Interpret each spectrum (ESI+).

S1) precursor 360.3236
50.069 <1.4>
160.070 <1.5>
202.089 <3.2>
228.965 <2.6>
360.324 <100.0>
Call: Ion formula C22H43NNaO+; adduct and structure open. Another ion of the same compound would help confirm this. Elutes at 5.9 min. CE 23.

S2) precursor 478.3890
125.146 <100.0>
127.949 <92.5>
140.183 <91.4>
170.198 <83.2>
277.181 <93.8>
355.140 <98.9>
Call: Tentative composition C29H52NO4+. Much of the strong signal is not assigned to this ion. Elutes at 5.9 min. CE 23.

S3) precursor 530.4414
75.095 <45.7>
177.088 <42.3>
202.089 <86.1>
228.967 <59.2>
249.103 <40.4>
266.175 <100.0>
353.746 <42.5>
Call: Tentative composition C30H60NO6+. This scan alone may not settle the call. Much of the strong signal is not assigned to this ion. Elutes at 5.9 min. CE 23.

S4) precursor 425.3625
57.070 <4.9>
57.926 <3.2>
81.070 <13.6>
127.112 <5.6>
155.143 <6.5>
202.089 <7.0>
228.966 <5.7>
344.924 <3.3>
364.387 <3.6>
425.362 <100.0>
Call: Tentatively DINCH, CC(C)CCCCCCOC(=O)C1CCCCC1C(=O)OCCCCCCC(C)C (C26H48O4, [M+H]+). Confidence 0.61. The spectrum may be mixed. Elutes at 5.9 min. CE 23.
Chance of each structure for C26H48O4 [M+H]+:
  DINCH, CC(C)CCCCCCOC(=O)C1CCCCC1C(=O)OCCCCCCC(C)C: 61%
  CC(C)CCCCCCCCCOC(=O)C1CCCCC1C(=O)OCCCC(C)C: 4%
  CC(C)CCCCCCCCOC(=O)C1CCCCC1C(=O)OCCCCC(C)C: 4%
  CC(C)CCCCCCCOC(=O)C1CCCCC1C(=O)OCCCCCC(C)C: 3%
  other: 28%

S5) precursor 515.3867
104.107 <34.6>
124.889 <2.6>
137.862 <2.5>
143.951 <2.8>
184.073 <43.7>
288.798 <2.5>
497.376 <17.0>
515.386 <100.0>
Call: Neutral losses: H2O to 497.376. No formula scored well. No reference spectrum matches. Elutes at 5.9 min. CE 23.

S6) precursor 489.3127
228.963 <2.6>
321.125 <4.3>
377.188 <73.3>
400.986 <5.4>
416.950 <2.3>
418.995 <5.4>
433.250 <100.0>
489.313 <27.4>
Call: Neutral losses: C4H8 to 433.250. Ion C29H46O4P+, likely [M+H]+ of C29H45O4P; structure open. Confidence 0.89. Elutes at 6.0 min. CE 23.
Chance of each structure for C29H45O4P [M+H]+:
  bis(2,4-ditert-butylphenyl) methyl phosphate, COP(=O)(Oc1ccc(C(C)(C)C)cc1C(C)(C)C)Oc1ccc(C(C)(C)C)cc1C(C)(C)C: 28%
  other: 72%

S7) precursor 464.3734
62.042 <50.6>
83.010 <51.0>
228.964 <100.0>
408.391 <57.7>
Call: Tentative composition C28H50NO4+. Much of the strong signal is not assigned to this ion. Elutes at 6.0 min. CE 23.

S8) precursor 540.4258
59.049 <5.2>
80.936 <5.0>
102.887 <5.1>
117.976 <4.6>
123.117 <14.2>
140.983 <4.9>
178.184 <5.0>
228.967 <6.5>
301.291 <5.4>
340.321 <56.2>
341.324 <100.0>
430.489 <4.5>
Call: Tentative composition C31H58NO6+. This scan alone may not settle the call. Elutes at 6.0 min. CE 23.

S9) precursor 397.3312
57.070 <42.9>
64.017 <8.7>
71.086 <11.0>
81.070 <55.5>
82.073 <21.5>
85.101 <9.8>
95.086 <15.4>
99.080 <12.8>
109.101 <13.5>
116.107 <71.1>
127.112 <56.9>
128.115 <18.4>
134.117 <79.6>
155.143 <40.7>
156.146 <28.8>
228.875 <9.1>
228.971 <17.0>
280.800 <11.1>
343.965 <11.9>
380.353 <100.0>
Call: Tentative composition C24H45O4+. This scan alone may not settle the call. Much of the strong signal is not assigned to this ion. Elutes at 6.0 min. CE 23.

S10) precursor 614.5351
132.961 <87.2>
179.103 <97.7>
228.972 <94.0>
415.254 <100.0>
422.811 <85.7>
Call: Tentative composition C36H72NO6+. Much of the strong signal is not assigned to this ion. Elutes at 6.0 min. CE 23.

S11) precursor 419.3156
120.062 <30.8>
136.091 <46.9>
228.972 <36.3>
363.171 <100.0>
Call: Ion formula C26H43O4+; adduct and structure open. This scan alone may not settle the call. Much of the strong signal is not assigned to this ion. Elutes at 6.0 min. CE 23.

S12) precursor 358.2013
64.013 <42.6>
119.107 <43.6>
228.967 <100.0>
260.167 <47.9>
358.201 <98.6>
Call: Tentative composition C21H28NO4+. Elutes at 6.0 min. CE 23.

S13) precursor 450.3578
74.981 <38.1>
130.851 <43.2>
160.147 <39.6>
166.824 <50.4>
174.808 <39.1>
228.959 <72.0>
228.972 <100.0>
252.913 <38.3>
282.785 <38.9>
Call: Tentative composition C27H48NO4+. This scan alone may not settle the call. Much of the strong signal is not assigned to this ion. Elutes at 6.0 min. CE 23.

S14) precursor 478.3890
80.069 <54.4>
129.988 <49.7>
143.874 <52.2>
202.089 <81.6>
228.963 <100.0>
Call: Tentative composition C29H52NO4+. Much of the strong signal is not assigned to this ion. Elutes at 6.1 min. CE 23.

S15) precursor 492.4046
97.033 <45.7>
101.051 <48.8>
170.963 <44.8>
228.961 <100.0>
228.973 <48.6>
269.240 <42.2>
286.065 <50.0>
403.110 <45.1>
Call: Tentative composition C30H54NO4+. This scan alone may not settle the call. Much of the strong signal is not assigned to this ion. Elutes at 6.1 min. CE 23.

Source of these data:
Sample origin: Homo sapiens
Mass spectrometer: Thermo Orbitrap Exploris 240
Study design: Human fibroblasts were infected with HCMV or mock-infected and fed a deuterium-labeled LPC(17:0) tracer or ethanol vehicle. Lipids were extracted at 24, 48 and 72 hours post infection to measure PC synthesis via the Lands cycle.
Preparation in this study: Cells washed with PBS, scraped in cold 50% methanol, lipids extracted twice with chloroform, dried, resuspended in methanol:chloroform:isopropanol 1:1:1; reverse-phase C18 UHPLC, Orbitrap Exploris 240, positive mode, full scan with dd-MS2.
Time: 72 hours post infection
Treatment: mock infection
Strain: HFF-hTERT fibroblasts
Material: cultured fibroblast cells
Study: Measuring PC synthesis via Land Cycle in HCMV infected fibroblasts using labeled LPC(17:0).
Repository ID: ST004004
